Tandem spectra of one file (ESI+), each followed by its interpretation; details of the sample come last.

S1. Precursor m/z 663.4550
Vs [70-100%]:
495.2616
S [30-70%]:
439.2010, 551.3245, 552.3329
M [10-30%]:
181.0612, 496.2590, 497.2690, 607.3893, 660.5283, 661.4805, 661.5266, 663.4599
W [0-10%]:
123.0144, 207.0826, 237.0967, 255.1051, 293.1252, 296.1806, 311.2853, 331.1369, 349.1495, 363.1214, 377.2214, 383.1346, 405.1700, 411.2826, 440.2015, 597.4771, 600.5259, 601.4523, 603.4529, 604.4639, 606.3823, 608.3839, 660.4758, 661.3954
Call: Composition C42H64O4P+; not identified further. tR 11.1 min.

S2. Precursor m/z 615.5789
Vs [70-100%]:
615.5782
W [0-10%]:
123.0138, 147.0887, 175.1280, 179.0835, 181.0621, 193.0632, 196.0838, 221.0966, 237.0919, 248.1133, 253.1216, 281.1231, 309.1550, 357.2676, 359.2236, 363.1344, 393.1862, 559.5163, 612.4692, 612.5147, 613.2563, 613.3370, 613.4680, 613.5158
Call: Likely inorganic or metal-containing ion. A better scan would help confirm this. Confidence 0.75. tR 11.2 min.

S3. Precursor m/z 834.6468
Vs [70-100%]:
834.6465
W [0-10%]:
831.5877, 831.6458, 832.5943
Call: Tentative composition C47H89NNaO9+. This ion alone may not settle the call. tR 11.1 min.

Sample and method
Source: Sarcophyton glaucum
Mass spectrometer: maXis
Material: soft coral tissue, dried
Extract: dichloromethane-methanol (1:1)
Latitude and longitude as deposited: 7.54 N, 134.47 E
Genotype: clade D
Method: C18 reverse phase, ESI positive, maXis
Study: Sarcophyton coral samples from Palau
Repository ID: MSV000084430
